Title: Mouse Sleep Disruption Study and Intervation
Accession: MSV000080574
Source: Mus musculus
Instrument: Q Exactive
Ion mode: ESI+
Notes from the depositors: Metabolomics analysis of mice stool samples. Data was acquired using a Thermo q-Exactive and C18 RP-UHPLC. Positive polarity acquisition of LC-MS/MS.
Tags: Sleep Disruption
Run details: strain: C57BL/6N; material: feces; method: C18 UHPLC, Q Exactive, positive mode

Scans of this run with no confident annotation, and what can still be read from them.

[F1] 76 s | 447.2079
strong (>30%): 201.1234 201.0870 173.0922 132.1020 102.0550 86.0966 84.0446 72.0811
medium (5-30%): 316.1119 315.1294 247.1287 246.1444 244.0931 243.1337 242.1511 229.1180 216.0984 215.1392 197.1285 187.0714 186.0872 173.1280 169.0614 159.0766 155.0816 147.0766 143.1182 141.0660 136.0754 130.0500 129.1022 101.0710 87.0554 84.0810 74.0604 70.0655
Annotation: Likely formula C18H30N4O9 ([M+H]+, ion C18H31N4O9+).
Peak assignments: 315.1294 C12H19N4O6+; 247.1287 C10H19N2O5+; 246.1444 C10H20N3O4+; 244.0931 C9H14N3O5+; 243.1337 C11H19N2O4+; 242.1511 C11H20N3O3+; 229.1180 C10H17N2O4+; 216.0984 C8H14N3O4+; 215.1392 C10H19N2O3+; 201.1234 C9H17N2O3+; 201.0870 C8H13N2O4+; 197.1285 C10H17N2O2+; 187.0714 C7H11N2O4+; 186.0872 C7H12N3O3+; 173.1280 C8H17N2O2+; 173.0922 C7H13N2O3+; 169.0614 C7H9N2O3+; 159.0766 C6H11N2O3+; 155.0816 C7H11N2O2+; 147.0766 C5H11N2O3+; 143.1182 C7H15N2O+; 141.0660 C6H9N2O2+; 136.0754 C8H10NO+; 132.1020 C6H14NO2+; 130.0500 C5H8NO3+; 129.1022 C6H13N2O+; 102.0550 C4H8NO2+; 101.0710 C4H9N2O+; 87.0554 C3H7N2O+; 86.0966 C5H12N+; 84.0810 C5H10N+; 84.0446 C4H6NO+; 74.0604 C3H8NO+; 72.0811 C4H10N+; 70.0655 C4H8N+

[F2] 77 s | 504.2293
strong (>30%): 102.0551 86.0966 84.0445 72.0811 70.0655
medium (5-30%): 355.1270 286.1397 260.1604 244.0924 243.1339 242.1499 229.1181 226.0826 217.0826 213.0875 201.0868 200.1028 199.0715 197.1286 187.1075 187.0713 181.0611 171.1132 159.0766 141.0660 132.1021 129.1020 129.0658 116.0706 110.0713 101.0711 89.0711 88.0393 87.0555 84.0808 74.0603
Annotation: Likely formula C20H33N5O10 ([M+H]+, ion C20H34N5O10+).
Peak assignments: 286.1397 C12H20N3O5+; 260.1604 C11H22N3O4+; 244.0924 C9H14N3O5+; 243.1339 C11H19N2O4+; 242.1499 C11H20N3O3+; 229.1181 C10H17N2O4+; 226.0826 C9H12N3O4+; 217.0826 C8H13N2O5+; 213.0875 C9H13N2O4+; 201.0868 C8H13N2O4+; 200.1028 C8H14N3O3+; 199.0715 C8H11N2O4+; 197.1286 C10H17N2O2+; 187.1075 C8H15N2O3+; 187.0713 C7H11N2O4+; 181.0611 C8H9N2O3+; 171.1132 C8H15N2O2+; 159.0766 C6H11N2O3+; 141.0660 C6H9N2O2+; 132.1021 C6H14NO2+; 129.1020 C6H13N2O+; 129.0658 C5H9N2O2+; 116.0706 C5H10NO2+; 110.0713 C5H8N3+; 102.0551 C4H8NO2+; 101.0711 C4H9N2O+; 89.0711 C3H9N2O+; 88.0393 C3H6NO2+; 87.0555 C3H7N2O+; 86.0966 C5H12N+; 84.0808 C5H10N+; 84.0445 C4H6NO+; 74.0603 C3H8NO+; 72.0811 C4H10N+; 70.0655 C4H8N+

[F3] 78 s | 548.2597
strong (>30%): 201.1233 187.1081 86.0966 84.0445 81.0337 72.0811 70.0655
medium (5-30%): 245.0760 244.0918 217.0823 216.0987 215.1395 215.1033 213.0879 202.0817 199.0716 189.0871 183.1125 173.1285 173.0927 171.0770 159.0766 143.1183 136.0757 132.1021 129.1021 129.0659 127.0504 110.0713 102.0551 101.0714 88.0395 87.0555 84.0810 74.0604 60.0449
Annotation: Best ion formula, uncertain: C22H38N5O11+. A better scan would help confirm this.
Peak assignments: 245.0760 C9H13N2O6+; 244.0918 C9H14N3O5+; 217.0823 C8H13N2O5+; 216.0987 C8H14N3O4+; 215.1395 C10H19N2O3+; 215.1033 C9H15N2O4+; 213.0879 C9H13N2O4+; 202.0817 C7H12N3O4+; 201.1233 C9H17N2O3+; 199.0716 C8H11N2O4+; 189.0871 C7H13N2O4+; 187.1081 C8H15N2O3+; 183.1125 C9H15N2O2+; 173.1285 C8H17N2O2+; 173.0927 C7H13N2O3+; 171.0770 C7H11N2O3+; 159.0766 C6H11N2O3+; 143.1183 C7H15N2O+; 136.0757 C8H10NO+; 132.1021 C6H14NO2+; 129.1021 C6H13N2O+; 129.0659 C5H9N2O2+; 127.0504 C5H7N2O2+; 110.0713 C5H8N3+; 102.0551 C4H8NO2+; 101.0714 C4H9N2O+; 88.0395 C3H6NO2+; 87.0555 C3H7N2O+; 86.0966 C5H12N+; 84.0810 C5H10N+; 84.0445 C4H6NO+; 81.0337 C5H5O+; 74.0604 C3H8NO+; 72.0811 C4H10N+; 70.0655 C4H8N+; 60.0449 C2H6NO+

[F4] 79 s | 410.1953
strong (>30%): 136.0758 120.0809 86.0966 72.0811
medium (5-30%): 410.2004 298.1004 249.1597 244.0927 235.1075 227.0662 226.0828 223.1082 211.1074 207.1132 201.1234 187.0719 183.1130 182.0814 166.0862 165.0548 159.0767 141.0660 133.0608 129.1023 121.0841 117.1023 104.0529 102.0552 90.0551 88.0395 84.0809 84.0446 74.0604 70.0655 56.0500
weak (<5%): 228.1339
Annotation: Small ions: 159.0767 C6H11N2O3+, 141.0660 C6H9N2O2+, 117.1023 C5H13N2O+, 102.0552 C4H8NO2+, 90.0551 C3H8NO2+, 88.0395 C3H6NO2+, 86.0966 C5H12N+, 84.0809 C5H10N+, 84.0446 C4H6NO+, 74.0604 C3H8NO+, 72.0811 C4H10N+, 70.0655 C4H8N+, 56.0500 C3H6N+. Commonly read as 86.0966 (leucine or isoleucine immonium), 84.0446 (glutamate or glutamine fragment), though other structures fit. No confident formula. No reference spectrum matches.

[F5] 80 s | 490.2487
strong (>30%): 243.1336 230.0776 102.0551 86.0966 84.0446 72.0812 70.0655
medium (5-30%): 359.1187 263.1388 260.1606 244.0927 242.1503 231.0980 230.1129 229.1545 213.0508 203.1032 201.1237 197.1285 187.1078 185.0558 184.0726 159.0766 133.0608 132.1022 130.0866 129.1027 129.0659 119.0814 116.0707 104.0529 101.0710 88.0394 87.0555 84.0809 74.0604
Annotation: Best ion formula, uncertain: C20H36N5O9+.
Peak assignments: 359.1187 C13H19N4O8+; 263.1388 C14H19N2O3+; 260.1606 C11H22N3O4+; 244.0927 C9H14N3O5+; 243.1336 C11H19N2O4+; 242.1503 C11H20N3O3+; 231.0980 C9H15N2O5+; 230.1129 C9H16N3O4+; 230.0776 C8H12N3O5+; 229.1545 C11H21N2O3+; 213.0508 C8H9N2O5+; 203.1032 C8H15N2O4+; 201.1237 C9H17N2O3+; 197.1285 C10H17N2O2+; 187.1078 C8H15N2O3+; 185.0558 C7H9N2O4+; 184.0726 C7H10N3O3+; 159.0766 C6H11N2O3+; 133.0608 C4H9N2O3+; 132.1022 C6H14NO2+; 130.0866 C6H12NO2+; 129.1027 C6H13N2O+; 129.0659 C5H9N2O2+; 119.0814 C4H11N2O2+; 116.0707 C5H10NO2+; 102.0551 C4H8NO2+; 101.0710 C4H9N2O+; 88.0394 C3H6NO2+; 87.0555 C3H7N2O+; 86.0966 C5H12N+; 84.0809 C5H10N+; 84.0446 C4H6NO+; 74.0604 C3H8NO+; 72.0812 C4H10N+; 70.0655 C4H8N+

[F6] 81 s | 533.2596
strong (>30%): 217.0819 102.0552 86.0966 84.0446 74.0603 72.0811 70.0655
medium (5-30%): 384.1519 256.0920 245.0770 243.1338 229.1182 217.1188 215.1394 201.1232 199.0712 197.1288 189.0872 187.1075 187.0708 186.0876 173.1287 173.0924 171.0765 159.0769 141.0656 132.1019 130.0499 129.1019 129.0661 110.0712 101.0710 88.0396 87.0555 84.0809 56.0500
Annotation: Small ions: 171.0765 C7H11N2O3+, 141.0656 C6H9N2O2+, 130.0499 C5H8NO3+, 129.0661 C5H9N2O2+, 110.0712 C5H8N3+, 102.0552 C4H8NO2+, 101.0710 C4H9N2O+, 88.0396 C3H6NO2+, 87.0555 C3H7N2O+, 86.0966 C5H12N+, 84.0809 C5H10N+, 84.0446 C4H6NO+, 74.0603 C3H8NO+, 72.0811 C4H10N+, 70.0655 C4H8N+, 56.0500 C3H6N+. Commonly read as 86.0966 (leucine or isoleucine immonium), 84.0809 (lysine or pipecolate immonium), 84.0446 (glutamate or glutamine fragment), though other structures fit. No confident formula. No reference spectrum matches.

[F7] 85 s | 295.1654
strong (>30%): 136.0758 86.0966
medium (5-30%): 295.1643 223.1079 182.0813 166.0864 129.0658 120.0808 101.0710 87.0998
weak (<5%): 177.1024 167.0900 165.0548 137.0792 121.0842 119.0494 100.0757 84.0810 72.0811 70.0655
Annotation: [M+H]+ of C15H22N2O4; probably H-Tyr-Leu-OH, CC(C)CC(NC(=O)C(N)Cc1ccc(O)cc1)C(=O)O or a near isomer.
Peak assignments: 295.1643 C15H23N2O4+ precursor; 223.1079 C11H15N2O3+ (loss of C4H8O); 182.0813 C9H12NO3+; 166.0864 C9H12NO2+; 165.0548 C9H9O3+; 136.0758 C8H10NO+; 129.0658 C5H9N2O2+; 101.0710 C4H9N2O+; 86.0966 C5H12N+

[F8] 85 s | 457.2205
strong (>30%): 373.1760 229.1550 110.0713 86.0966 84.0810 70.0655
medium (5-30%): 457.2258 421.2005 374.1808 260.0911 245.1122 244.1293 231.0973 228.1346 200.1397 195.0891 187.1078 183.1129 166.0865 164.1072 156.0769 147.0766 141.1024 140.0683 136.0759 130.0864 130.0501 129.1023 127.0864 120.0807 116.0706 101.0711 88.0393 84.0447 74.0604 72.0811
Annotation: Mass differences fit 2 H2O to 421.2005. Small ions: 164.1072 C10H14NO+, 147.0766 C5H11N2O3+, 141.1024 C7H13N2O+, 136.0759 C8H10NO+, 130.0864 C6H12NO2+, 130.0501 C5H8NO3+, 116.0706 C5H10NO2+, 101.0711 C4H9N2O+, 88.0393 C3H6NO2+, 86.0966 C5H12N+, 84.0810 C5H10N+, 84.0447 C4H6NO+, 74.0604 C3H8NO+, 72.0811 C4H10N+, 70.0655 C4H8N+. Commonly read as 86.0966 (leucine or isoleucine immonium), 84.0810 (lysine or pipecolate immonium), 84.0447 (glutamate or glutamine fragment), though other structures fit. No confident formula. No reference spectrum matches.

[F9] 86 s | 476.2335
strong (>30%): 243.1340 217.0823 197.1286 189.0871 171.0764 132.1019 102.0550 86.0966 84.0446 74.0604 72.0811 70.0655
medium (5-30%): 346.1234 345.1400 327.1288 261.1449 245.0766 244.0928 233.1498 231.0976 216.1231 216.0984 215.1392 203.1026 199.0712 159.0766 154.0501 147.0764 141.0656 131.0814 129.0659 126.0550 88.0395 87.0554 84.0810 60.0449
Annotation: Best ion formula, uncertain: C18H38NO13+. Another ion of the same compound would help confirm this.

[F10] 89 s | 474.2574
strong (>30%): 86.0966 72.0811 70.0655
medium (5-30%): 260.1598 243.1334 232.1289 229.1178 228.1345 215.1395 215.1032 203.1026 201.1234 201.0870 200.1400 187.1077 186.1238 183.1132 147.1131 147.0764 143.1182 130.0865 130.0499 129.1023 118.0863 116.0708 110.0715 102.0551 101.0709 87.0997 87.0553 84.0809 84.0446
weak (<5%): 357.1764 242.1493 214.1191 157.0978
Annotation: Best ion formula, uncertain: C20H36N5O8+. A better scan would help confirm this.
Peak assignments: 357.1764 C15H25N4O6+; 260.1598 C11H22N3O4+; 243.1334 C11H19N2O4+; 242.1493 C11H20N3O3+; 232.1289 C9H18N3O4+; 229.1178 C10H17N2O4+; 228.1345 C10H18N3O3+; 215.1395 C10H19N2O3+; 215.1032 C9H15N2O4+; 214.1191 C9H16N3O3+; 203.1026 C8H15N2O4+; 201.1234 C9H17N2O3+; 201.0870 C8H13N2O4+; 200.1400 C9H18N3O2+; 187.1077 C8H15N2O3+; 186.1238 C8H16N3O2+; 183.1132 C9H15N2O2+; 157.0978 C7H13N2O2+; 147.1131 C6H15N2O2+; 147.0764 C5H11N2O3+; 143.1182 C7H15N2O+; 130.0865 C6H12NO2+; 130.0499 C5H8NO3+; 129.1023 C6H13N2O+; 118.0863 C5H12NO2+; 116.0708 C5H10NO2+; 110.0715 C5H8N3+; 102.0551 C4H8NO2+; 101.0709 C4H9N2O+; 87.0553 C3H7N2O+; 86.0966 C5H12N+; 84.0809 C5H10N+; 84.0446 C4H6NO+; 72.0811 C4H10N+; 70.0655 C4H8N+

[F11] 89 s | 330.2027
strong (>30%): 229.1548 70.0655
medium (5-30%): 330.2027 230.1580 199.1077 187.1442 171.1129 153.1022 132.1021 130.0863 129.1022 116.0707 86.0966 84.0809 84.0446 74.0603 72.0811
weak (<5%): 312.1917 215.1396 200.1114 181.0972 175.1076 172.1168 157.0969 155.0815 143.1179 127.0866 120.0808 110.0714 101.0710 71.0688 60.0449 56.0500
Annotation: Likely formula C15H27N3O5 ([M+H]+, ion C15H28N3O5+).
Peak assignments: 330.2027 C15H28N3O5+ precursor; 229.1548 C11H21N2O3+; 199.1077 C9H15N2O3+; 187.1442 C9H19N2O2+; 171.1129 C8H15N2O2+; 155.0815 C7H11N2O2+; 153.1022 C8H13N2O+; 132.1021 C6H14NO2+; 130.0863 C6H12NO2+; 129.1022 C6H13N2O+; 127.0866 C6H11N2O+; 116.0707 C5H10NO2+; 110.0714 C5H8N3+; 86.0966 C5H12N+; 84.0809 C5H10N+; 84.0446 C4H6NO+; 74.0603 C3H8NO+; 72.0811 C4H10N+; 70.0655 C4H8N+
Structure candidates for C15H27N3O5 [M+H]+, most likely first: Thr-Ile-Pro, CCC(C)C(NC(=O)C(N)C(C)O)C(=O)N1CCCC1C(=O)O (18%); Thr-Pro-Ile, CCC(C)C(NC(=O)C1CCCN1C(=O)C(N)C(C)O)C(=O)O (4%); other (78%)

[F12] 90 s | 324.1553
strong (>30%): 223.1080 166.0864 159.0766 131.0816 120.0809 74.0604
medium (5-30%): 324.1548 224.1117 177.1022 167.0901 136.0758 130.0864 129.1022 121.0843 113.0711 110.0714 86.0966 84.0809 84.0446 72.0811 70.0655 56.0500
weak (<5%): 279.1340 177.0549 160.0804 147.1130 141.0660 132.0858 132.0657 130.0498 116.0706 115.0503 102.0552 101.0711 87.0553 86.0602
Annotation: [M+H]+ of C15H21N3O5; probably Thr-Gly-Phe, CC(O)C(N)C(=O)NCC(=O)NC(Cc1ccccc1)C(=O)O or a near isomer.
Peak assignments: 324.1548 C15H22N3O5+ precursor; 279.1340 C14H19N2O4+ (loss of CH3NO); 223.1080 C11H15N2O3+; 177.1022 C10H13N2O+; 177.0549 C10H9O3+; 166.0864 C9H12NO2+; 159.0766 C6H11N2O3+; 136.0758 C8H10NO+; 132.0657 C5H10NO3+; 131.0816 C5H11N2O2+; 130.0864 C6H12NO2+; 129.1022 C6H13N2O+; 116.0706 C5H10NO2+; 113.0711 C5H9N2O+; 110.0714 C5H8N3+; 86.0966 C5H12N+; 86.0602 C4H8NO+; 84.0809 C5H10N+; 84.0446 C4H6NO+; 74.0604 C3H8NO+; 72.0811 C4H10N+; 70.0655 C4H8N+; 56.0500 C3H6N+
Structure candidates for C15H21N3O5 [M+H]+, most likely first: Thr-Gly-Phe, CC(O)C(N)C(=O)NCC(=O)NC(Cc1ccccc1)C(=O)O (74%); other (26%)

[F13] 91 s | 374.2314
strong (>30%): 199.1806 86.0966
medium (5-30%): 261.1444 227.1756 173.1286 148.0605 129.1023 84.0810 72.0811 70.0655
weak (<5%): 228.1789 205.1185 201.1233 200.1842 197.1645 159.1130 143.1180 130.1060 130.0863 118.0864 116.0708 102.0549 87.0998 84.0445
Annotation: Tentatively Ile-Ile-Glu, CCC(C)C(N)C(=O)NC(C(=O)NC(CCC(=O)O)C(=O)O)C(C)CC or a related isomer (C17H31N3O6, [M+H]+).
Peak assignments: 261.1444 C11H21N2O5+; 227.1756 C12H23N2O2+; 201.1233 C9H17N2O3+; 199.1806 C11H23N2O+; 173.1286 C8H17N2O2+; 148.0605 C5H10NO4+; 129.1023 C6H13N2O+; 86.0966 C5H12N+; 84.0810 C5H10N+; 72.0811 C4H10N+; 70.0655 C4H8N+
Structure candidates for C17H31N3O6 [M+H]+, most likely first: Ile-Ile-Glu, CCC(C)C(N)C(=O)NC(C(=O)NC(CCC(=O)O)C(=O)O)C(C)CC (16%); Leu-Leu-Glu, CC(C)CC(N)C(=O)NC(CC(C)C)C(=O)NC(CCC(=O)O)C(=O)O (10%); Ile-Leu-Glu, CCC(C)C(N)C(=O)NC(CC(C)C)C(=O)NC(CCC(=O)O)C(=O)O (7%); Leu-Ile-Glu, CCC(C)C(NC(=O)C(N)CC(C)C)C(=O)NC(CCC(=O)O)C(=O)O (5%); other (62%)

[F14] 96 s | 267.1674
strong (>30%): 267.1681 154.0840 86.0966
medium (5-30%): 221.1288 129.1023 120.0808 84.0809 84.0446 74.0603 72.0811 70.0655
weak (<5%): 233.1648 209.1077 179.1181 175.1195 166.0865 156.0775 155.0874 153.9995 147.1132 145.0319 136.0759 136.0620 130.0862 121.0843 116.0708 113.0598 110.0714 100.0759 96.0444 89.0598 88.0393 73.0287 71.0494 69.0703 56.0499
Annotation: Tentatively Leucylleucine, CC(C)CC(N)C(=O)NC(CC(C)C)C(=O)O or a related isomer (C12H24N2O3, [M+Na]+).
Peak assignments: 267.1681 C12H24N2NaO3+ precursor; 179.1181 C10H15N2O+ (loss of C2H9NaO2); 166.0865 C9H12NO2+; 154.0840 C6H13NNaO2+; 147.1132 C6H15N2O2+; 136.0759 C8H10NO+; 130.0862 C6H12NO2+; 129.1023 C6H13N2O+; 116.0708 C5H10NO2+; 113.0598 C6H9O2+; 100.0759 C5H10NO+; 96.0444 C5H6NO+; 88.0393 C3H6NO2+; 86.0966 C5H12N+; 84.0809 C5H10N+; 84.0446 C4H6NO+; 74.0603 C3H8NO+; 73.0287 C3H5O2+; 72.0811 C4H10N+; 71.0494 C4H7O+; 70.0655 C4H8N+; 69.0703 C5H9+; 56.0499 C3H6N+
Structure candidates for C12H24N2O3 [M+Na]+, most likely first: Isoleucylisoleucine, CCC(C)C(N)C(=O)NC(C(=O)O)C(C)CC (6%); H-Ile-Leu-OH, CCC(C)C(N)C(=O)NC(CC(C)C)C(=O)O (4%); Leucylleucine, CC(C)CC(N)C(=O)NC(CC(C)C)C(=O)O (4%); other (86%)

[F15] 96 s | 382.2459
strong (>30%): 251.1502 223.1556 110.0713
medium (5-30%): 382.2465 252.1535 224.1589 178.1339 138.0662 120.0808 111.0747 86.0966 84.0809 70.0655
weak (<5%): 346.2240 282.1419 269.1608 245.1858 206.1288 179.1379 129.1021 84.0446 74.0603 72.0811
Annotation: Tentatively CCC(C)C(NC(=O)C(Cc1cnc[nH]1)NC(=O)C(N)CC(C)C)C(=O)O or a related isomer (C18H31N5O4, [M+H]+).
Peak assignments: 382.2465 C18H32N5O4+ precursor; 251.1502 C12H19N4O2+; 245.1858 C12H25N2O3+; 223.1556 C11H19N4O+; 178.1339 C10H16N3+; 138.0662 C6H8N3O+; 110.0713 C5H8N3+; 86.0966 C5H12N+; 84.0809 C5H10N+; 72.0811 C4H10N+; 70.0655 C4H8N+

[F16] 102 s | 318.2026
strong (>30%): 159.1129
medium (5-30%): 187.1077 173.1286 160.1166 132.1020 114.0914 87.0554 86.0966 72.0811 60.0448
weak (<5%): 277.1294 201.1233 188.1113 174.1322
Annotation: Tentatively Ser-Val-Leu, CC(C)CC(NC(=O)C(NC(=O)C(N)CO)C(C)C)C(=O)O or a related isomer (C14H27N3O5, [M+H]+).
Peak assignments: 201.1233 C9H17N2O3+; 187.1077 C8H15N2O3+; 173.1286 C8H17N2O2+; 159.1129 C7H15N2O2+; 132.1020 C6H14NO2+; 114.0914 C6H12NO+; 87.0554 C3H7N2O+; 86.0966 C5H12N+; 72.0811 C4H10N+; 60.0448 C2H6NO+
Structure candidates for C14H27N3O5 [M+H]+, most likely first: Ser-Val-Ile, CCC(C)C(NC(=O)C(NC(=O)C(N)CO)C(C)C)C(=O)O (20%); Ser-Val-Leu, CC(C)CC(NC(=O)C(NC(=O)C(N)CO)C(C)C)C(=O)O (15%); Ser-Leu-Val, CC(C)CC(NC(=O)C(N)CO)C(=O)NC(C(=O)O)C(C)C (7%); other (58%)
